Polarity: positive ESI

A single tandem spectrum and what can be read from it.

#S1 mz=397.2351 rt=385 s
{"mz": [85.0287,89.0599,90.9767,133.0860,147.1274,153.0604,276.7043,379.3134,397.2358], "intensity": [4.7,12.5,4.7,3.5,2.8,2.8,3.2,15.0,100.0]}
Composition C23H34NaO4+; not identified further. Another ion of the same compound would help confirm this.
